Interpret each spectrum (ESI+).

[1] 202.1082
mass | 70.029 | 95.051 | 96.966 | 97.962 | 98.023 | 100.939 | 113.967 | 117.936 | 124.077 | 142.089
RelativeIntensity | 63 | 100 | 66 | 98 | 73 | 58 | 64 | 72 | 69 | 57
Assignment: Likely formula C9H15NO4 ([M+H]+, ion C9H16NO4+). Some main peaks are unassigned, so the spectrum may be mixed.

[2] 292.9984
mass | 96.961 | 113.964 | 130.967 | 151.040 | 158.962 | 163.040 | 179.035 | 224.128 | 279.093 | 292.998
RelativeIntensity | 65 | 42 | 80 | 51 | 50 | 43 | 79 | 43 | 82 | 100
ion | C2H3Cl2+ | - | C2H5Cl2O2+ | C8H7O3+ | C3H5Cl2O3+ | C9H7O3+ | C9H7O4+ | - | - | C11H11Cl2O5+ precursor
Assignment: Ion formula probably C11H11Cl2O5+. (p = 0.59).

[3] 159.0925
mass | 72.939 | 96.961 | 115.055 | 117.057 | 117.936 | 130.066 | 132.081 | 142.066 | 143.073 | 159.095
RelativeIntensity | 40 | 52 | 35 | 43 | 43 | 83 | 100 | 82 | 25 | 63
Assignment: Precursor loses NH3 to 142.066. Ranked ion formulas (unconfirmed): C10H11N2+ (55% of fragment height). If right, neutral C10H10N2, [M+H]+. Under C10H11N2+: assigned ions: 142.066 C10H8N+, 132.081 C9H10N+, 130.066 C9H8N+, 115.055 C9H7+.

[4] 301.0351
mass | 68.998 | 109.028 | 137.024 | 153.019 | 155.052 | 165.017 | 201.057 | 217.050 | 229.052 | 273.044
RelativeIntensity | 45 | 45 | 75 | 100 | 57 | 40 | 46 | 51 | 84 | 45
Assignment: Composition C15H9O7+; not identified further. May be an in-source fragment.

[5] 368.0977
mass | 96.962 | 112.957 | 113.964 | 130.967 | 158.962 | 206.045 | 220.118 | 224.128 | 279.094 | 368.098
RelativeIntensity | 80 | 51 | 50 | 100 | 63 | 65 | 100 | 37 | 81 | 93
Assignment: Composition C16H18NO9+; not identified further. This scan alone may not settle the call. Some main peaks are unassigned, so the spectrum may be mixed.

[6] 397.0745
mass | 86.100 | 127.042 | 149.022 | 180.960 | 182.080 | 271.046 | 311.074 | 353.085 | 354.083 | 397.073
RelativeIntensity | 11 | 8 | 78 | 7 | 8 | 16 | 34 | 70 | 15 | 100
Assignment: Precursor loses CO2 to 353.085, C3H2O3 to 311.074.

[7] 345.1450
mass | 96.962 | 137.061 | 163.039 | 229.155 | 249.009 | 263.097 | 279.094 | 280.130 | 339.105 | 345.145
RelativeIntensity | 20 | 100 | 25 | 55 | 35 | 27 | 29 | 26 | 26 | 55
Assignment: Composition C18H21N2O5+; not identified further. This scan alone may not settle the call.

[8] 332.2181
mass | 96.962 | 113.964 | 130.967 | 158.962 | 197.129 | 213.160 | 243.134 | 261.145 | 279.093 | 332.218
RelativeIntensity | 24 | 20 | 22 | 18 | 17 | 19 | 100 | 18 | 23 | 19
ion | - | - | - | - | C10H17N2O2+ | C11H21N2O2+ | C11H19N2O4+ (C4H11NO lost) | C11H21N2O5+ (C4H9N lost) | - | C15H30N3O5+ precursor
Assignment: Ion formula probably C15H30N3O5+. (p = 0.66).
Chance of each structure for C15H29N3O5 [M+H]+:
- 0.07 Marimastat, CNC(=O)C(NC(=O)C(CC(C)C)C(O)C(=O)NO)C(C)(C)C
- 0.04 Leu-Leu-Ser, CC(C)CC(N)C(=O)NC(CC(C)C)C(=O)NC(CO)C(=O)O
- 0.89 other

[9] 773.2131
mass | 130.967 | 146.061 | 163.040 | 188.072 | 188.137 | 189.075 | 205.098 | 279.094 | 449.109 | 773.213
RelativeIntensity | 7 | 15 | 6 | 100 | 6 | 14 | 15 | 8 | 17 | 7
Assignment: Composition C33H41O21+; not identified further. This scan alone may not settle the call. Some main peaks are unassigned, so the spectrum may be mixed.

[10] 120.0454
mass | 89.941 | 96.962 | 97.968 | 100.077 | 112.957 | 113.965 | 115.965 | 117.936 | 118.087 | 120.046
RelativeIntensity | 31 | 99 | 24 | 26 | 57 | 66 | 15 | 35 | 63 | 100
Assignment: Composition C7H6NO+; not identified further. This scan alone may not settle the call. Some main peaks are unassigned, so the spectrum may be mixed.

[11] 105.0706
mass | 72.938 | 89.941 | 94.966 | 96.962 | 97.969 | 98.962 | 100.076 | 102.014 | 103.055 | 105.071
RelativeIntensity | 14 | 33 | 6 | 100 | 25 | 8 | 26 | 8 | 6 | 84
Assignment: Composition C8H9+; not identified further. This scan alone may not settle the call. Some main peaks are unassigned, so the spectrum may be mixed.

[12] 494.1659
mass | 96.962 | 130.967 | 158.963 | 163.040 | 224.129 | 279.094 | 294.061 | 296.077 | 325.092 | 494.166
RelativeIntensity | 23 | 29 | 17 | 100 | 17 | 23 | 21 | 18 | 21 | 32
ion | - | - | - | C9H7O3+ | C12H18NO3+ | - | C13H12NO7+ | C13H14NO7+ | C15H17O8+ | C23H28NO11+ precursor
Assignment: Ion formula probably C23H28NO11+. (p = 0.52).

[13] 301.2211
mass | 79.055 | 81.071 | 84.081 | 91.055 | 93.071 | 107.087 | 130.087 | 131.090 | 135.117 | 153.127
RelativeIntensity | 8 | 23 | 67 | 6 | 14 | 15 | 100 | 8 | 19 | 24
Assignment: Composition C16H30NO4+; not identified further. Likely class: Carboxylic acids and derivatives. The selected precursor is its M+1 isotope peak. (p = 0.93).

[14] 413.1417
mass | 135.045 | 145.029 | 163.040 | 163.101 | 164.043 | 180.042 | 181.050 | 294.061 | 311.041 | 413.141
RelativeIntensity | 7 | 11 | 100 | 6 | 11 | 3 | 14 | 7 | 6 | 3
ion | C8H7O2+ | C9H5O2+ | C9H7O3+ | - | - | - | C9H9O4+ | - | C13H11O9+ | -
Assignment: Likely formula C19H24O10 ([M+H]+, ion C19H25O10+). (p = 0.86).

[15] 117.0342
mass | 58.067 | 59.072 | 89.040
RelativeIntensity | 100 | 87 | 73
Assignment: Ion formula probably C8H5O+. Another ion of the same compound would help confirm this. Some main peaks are unassigned, so the spectrum may be mixed.

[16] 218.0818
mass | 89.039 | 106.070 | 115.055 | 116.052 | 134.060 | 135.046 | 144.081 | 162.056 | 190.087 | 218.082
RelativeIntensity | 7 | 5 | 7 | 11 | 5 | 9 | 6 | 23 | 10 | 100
ion | C7H5+ | - | C9H7+ | - | C8H8NO+ (C4H4O2 lost) | C8H7O2+ (C4H5NO lost) | C10H10N+ (C2H2O3 lost) | C9H8NO2+ (C3H4O lost) | C11H12NO2+ (CO lost) | C12H12NO3+ precursor
Assignment: Likely formula C12H11NO3 ([M+H]+, ion C12H12NO3+). (p = 0.72).

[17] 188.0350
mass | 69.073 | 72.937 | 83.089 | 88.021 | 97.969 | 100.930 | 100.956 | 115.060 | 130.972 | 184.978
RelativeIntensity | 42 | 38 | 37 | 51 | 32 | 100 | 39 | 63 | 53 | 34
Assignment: Composition C10H6NO3+; not identified further. Another ion of the same compound would help confirm this. Some main peaks are unassigned, so the spectrum may be mixed.

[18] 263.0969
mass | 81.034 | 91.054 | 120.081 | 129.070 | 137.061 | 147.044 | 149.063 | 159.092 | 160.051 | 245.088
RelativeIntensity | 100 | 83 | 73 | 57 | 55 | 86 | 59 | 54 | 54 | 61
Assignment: Precursor loses H2O to 245.088. Ranked ion formulas (unconfirmed): C12H15N4OS+ (72% of fragment height).

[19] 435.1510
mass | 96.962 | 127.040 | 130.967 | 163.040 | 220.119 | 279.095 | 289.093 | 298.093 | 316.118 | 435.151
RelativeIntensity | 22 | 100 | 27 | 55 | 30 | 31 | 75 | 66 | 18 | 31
ion | - | C6H7O3+ | - | C9H7O3+ | - | - | C12H17O8+ | - | C14H20O8+• | C18H27O12+ precursor
Assignment: Likely formula C18H26O12 ([M+H]+, ion C18H27O12+). This scan alone may not settle the call. (p = 0.92).

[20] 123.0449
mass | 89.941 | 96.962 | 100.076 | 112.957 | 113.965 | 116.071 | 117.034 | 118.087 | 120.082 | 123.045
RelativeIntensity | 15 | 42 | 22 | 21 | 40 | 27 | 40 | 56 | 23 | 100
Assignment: No confident match or formula.

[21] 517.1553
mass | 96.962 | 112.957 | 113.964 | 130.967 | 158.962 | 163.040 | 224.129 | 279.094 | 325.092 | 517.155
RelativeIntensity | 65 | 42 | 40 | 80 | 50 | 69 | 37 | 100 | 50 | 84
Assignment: Composition C22H29O14+; not identified further. This scan alone may not settle the call. Some main peaks are unassigned, so the spectrum may be mixed.

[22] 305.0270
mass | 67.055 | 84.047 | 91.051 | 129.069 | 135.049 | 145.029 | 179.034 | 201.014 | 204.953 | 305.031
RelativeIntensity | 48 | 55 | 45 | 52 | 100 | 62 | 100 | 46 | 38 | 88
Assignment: By mass alone: 67.055 C5H7+.

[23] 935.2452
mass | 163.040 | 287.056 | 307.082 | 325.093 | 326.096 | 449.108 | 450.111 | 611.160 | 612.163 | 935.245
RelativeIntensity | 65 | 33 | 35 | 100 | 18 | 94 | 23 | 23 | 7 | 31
ion | C9H7O3+ | C15H11O6+ | C15H15O7+ | C15H17O8+ | - | C21H21O11+ | - | C27H31O16+ | - | C42H47O24+ precursor
Assignment: Tentatively O=C(C=Cc1ccc(O)c(O)c1)OC1C(OC2C(Oc3c(-c4ccc(O)cc4)oc4cc(OC5OC(CO)C(O)C(O)C5O)cc(O)c4c3=O)OC(CO)C(O)C2O)OC(CO)C(O)C1O or a related isomer (C42H46O24, [M+H]+). Likely class: Flavonoids. (p = 0.52).
Chance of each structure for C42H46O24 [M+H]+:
- 0.36 O=C(C=Cc1ccc(O)c(O)c1)OC1C(OC2C(Oc3c(-c4ccc(O)cc4)oc4cc(OC5OC(CO)C(O)C(O)C5O)cc(O)c4c3=O)OC(CO)C(O)C2O)OC(CO)C(O)C1O
- 0.06 O=C(C=Cc1ccc(O)c(O)c1)OC1C(O)C(CO)OC(OC2C(Oc3c(-c4ccc(O)cc4)oc4cc(OC5OC(CO)C(O)C(O)C5O)cc(O)c4c3=O)OC(CO)C(O)C2O)C1O
- 0.06 O=C(C=Cc1ccc(O)c(O)c1)OCC1OC(OC2C(Oc3c(-c4ccc(O)cc4)oc4cc(OC5OC(CO)C(O)C(O)C5O)cc(O)c4c3=O)OC(CO)C(O)C2O)C(O)C(O)C1O
- 0.06 O=C(C=Cc1ccc(O)c(O)c1)OCC1OC(Oc2c(-c3ccc(O)cc3)oc3cc(OC4OC(CO)C(O)C(O)C4O)cc(O)c3c2=O)C(OC2OC(CO)C(O)C(O)C2O)C(O)C1O
- 0.46 other

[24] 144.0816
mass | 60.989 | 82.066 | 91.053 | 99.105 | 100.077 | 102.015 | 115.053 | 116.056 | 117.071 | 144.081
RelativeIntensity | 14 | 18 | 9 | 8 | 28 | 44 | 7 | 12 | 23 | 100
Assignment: Composition C10H10N+; not identified further. May be an in-source fragment.

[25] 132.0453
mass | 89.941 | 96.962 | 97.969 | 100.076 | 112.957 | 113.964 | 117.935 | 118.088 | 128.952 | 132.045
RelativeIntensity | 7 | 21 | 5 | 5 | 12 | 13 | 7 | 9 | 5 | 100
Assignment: Composition C8H6NO+; not identified further. This scan alone may not settle the call.

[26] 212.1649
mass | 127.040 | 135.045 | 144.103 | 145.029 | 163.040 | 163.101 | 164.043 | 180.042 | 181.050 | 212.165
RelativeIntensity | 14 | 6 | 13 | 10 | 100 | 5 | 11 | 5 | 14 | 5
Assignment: Ion formula probably C12H22NO2+. Some main peaks are unassigned, so the spectrum may be mixed.

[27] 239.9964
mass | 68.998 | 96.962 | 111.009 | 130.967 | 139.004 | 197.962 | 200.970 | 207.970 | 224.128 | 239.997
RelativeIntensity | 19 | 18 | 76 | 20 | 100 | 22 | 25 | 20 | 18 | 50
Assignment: Ranked ion formulas (unconfirmed): C9H6NO5S+ (61% of fragment height). If right, neutral C9H5NO5S, [M+H]+. Under C9H6NO5S+: peaks explained: 111.009 C5H3O3+, 68.998 C3HO2+.

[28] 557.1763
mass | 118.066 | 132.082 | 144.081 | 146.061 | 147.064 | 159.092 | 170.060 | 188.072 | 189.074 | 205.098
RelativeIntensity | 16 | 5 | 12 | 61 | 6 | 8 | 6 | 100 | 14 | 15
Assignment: By mass alone: 159.092 C10H11N2+, 118.066 C8H8N+.

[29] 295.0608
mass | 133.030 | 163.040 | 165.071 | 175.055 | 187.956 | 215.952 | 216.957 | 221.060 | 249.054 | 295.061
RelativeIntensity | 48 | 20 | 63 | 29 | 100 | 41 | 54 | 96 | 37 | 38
ion | C8H5O2+ | C9H7O3+ | C13H9+ | - | - | - | - | C15H9O2+ (C2H2O3 lost) | C16H9O3+ (CH2O2 lost) | C17H11O5+ precursor
Assignment: Likely formula C17H10O5 ([M+H]+, ion C17H11O5+). (p = 0.81).

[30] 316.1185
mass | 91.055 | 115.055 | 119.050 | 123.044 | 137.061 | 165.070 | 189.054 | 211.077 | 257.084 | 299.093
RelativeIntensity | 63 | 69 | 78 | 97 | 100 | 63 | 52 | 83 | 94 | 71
ion | C7H7+ | C9H7+ | C8H7O+ | C7H7O2+ | C8H9O2+ | C13H9+ | - | C14H11O2+ | C15H13O4+ (C2H5NO lost) | C17H15O5+ (NH3 lost)
Assignment: Ion formula probably C17H18NO5+. (p = 0.85).

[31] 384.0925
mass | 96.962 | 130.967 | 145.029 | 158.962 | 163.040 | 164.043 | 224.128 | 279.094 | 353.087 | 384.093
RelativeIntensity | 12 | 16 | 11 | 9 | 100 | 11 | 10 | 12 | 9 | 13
ion | - | - | C9H5O2+ | - | C9H7O3+ | - | - | - | - | C16H18NO10+ precursor
Assignment: Composition C16H18NO10+; not identified further. This scan alone may not settle the call. (p = 0.95).

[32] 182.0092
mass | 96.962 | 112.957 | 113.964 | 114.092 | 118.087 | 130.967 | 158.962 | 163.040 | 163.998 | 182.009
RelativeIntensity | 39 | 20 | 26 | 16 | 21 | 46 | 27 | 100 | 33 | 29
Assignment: Precursor loses H2O to 163.998.

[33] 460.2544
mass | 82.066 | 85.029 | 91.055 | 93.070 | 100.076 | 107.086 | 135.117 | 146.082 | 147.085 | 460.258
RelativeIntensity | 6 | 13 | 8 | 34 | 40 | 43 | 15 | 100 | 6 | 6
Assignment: By mass alone: 146.082 C6H12NO3+, 135.117 C10H15+, 107.086 C8H11+, 93.070 C7H9+, 91.055 C7H7+, 85.029 C4H5O2+, 82.066 C5H8N+. Ranked ion formulas (unconfirmed): C22H38NO9+ (85% of fragment height).

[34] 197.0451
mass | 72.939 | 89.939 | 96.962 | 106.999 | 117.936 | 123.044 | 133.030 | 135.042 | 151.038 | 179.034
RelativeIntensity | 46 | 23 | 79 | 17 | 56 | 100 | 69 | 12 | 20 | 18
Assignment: Composition C9H9O5+; not identified further.
